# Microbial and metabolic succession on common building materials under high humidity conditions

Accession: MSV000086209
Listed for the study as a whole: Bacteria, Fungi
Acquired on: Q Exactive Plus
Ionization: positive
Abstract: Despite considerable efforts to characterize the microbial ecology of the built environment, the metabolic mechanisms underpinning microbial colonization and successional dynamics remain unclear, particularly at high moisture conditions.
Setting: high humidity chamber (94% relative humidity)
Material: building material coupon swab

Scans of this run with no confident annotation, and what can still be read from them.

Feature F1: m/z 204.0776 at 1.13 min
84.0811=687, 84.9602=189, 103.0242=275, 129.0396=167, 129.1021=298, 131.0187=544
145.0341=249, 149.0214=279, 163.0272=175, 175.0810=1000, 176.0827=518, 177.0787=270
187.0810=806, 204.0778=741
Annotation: Mass differences fit CO to 176.0827. Small ions: 84.0811 C5H10N+. Possible markers: 84.0811 (lysine or pipecolate immonium).

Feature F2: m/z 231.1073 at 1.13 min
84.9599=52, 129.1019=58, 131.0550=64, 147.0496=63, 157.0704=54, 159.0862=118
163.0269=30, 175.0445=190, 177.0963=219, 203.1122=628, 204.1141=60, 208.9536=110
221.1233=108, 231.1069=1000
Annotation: Mass differences fit CO to 203.1122, C4H8 to 175.0445.

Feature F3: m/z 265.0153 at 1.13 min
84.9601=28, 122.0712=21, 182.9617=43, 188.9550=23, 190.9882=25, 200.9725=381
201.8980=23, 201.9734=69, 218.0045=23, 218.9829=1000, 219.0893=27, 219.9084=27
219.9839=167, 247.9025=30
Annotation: Likely inorganic or metal-containing ion. Estimated probability 0.80.

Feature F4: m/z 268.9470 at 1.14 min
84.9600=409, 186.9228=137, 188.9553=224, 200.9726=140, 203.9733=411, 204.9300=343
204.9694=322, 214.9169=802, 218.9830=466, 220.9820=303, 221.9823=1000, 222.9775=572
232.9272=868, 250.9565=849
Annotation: Likely inorganic or metal-containing ion. Estimated probability 0.80.

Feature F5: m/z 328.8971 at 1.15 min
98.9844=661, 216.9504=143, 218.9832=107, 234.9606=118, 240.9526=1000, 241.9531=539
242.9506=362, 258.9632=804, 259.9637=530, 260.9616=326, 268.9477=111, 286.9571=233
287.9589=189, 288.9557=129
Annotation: Likely inorganic or metal-containing ion. Estimated probability 0.80.

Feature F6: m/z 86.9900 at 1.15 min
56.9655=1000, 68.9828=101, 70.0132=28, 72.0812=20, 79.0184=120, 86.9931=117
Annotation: Likely inorganic or metal-containing ion. Estimated probability 0.80.

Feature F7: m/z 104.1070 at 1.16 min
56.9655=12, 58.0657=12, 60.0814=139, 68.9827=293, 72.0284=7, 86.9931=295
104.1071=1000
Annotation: Ion formula C5H14NO+; adduct and structure open.

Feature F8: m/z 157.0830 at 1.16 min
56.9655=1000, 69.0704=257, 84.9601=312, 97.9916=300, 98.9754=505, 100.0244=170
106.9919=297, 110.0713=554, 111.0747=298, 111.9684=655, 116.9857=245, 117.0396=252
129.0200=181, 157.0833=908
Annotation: Small ions: 110.0713 C5H8N3+. Possible markers: 110.0713 (histidine immonium).

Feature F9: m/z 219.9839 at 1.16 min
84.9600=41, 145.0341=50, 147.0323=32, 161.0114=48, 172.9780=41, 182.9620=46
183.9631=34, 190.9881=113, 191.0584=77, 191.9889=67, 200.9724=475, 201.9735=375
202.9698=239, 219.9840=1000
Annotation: Reads as iron adduct ion (FeC6H12O3S+). Estimated probability 0.62.

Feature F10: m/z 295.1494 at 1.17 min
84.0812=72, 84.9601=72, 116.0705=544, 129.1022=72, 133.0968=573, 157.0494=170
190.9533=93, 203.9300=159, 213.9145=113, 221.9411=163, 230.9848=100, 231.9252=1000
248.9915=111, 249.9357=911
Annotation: Mass differences fit C6H10O5 to 133.0968. Small ions: 133.0968 C5H13N2O2+, 116.0705 C5H10NO2+, 84.0812 C5H10N+.

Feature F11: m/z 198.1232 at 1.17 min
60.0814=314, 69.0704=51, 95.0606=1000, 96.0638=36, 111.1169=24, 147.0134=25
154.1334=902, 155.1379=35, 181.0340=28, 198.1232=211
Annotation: [M+H]+ of C9H15N3O2; best candidate, uncertain: Hercynine, C[N+](C)(C)C(Cc1cnc[nH]1)C(=O)[O-]. Estimated probability 0.70.
Annotated peaks: 60.0814 C3H10N+ | 69.0704 C5H9+ | 95.0606 C5H7N2+ | 154.1334 C8H16N3+ (loss of CO2) | 198.1232 C9H16N3O2+ precursor
Ranked candidates for C9H15N3O2 [M+H]+: Hercynine, C[N+](C)(C)C(Cc1cnc[nH]1)C(=O)[O-] (0.70) | none of these (0.30)

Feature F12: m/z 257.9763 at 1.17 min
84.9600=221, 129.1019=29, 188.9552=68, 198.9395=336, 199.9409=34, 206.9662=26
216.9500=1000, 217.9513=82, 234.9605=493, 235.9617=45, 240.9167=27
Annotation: Likely inorganic or metal-containing ion. Estimated probability 0.80.

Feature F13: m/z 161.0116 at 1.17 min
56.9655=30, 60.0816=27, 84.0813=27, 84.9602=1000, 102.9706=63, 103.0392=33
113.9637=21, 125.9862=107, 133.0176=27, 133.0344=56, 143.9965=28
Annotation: Likely inorganic or metal-containing ion. This scan alone may not settle the call. Estimated probability 0.78.

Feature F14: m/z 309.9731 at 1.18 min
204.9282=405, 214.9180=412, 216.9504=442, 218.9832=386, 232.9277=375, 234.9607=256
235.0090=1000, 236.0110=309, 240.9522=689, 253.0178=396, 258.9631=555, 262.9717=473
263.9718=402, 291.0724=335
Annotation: Likely inorganic or metal-containing ion. This scan alone may not settle the call. Estimated probability 0.78.

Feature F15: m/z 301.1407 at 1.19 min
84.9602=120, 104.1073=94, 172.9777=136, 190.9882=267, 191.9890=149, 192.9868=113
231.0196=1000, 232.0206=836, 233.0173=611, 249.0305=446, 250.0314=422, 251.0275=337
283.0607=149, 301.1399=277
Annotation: Best ion formula, uncertain: C16H22NaO4+. This ion alone may not settle the call. Some main peaks are unassigned, so the spectrum may be mixed.
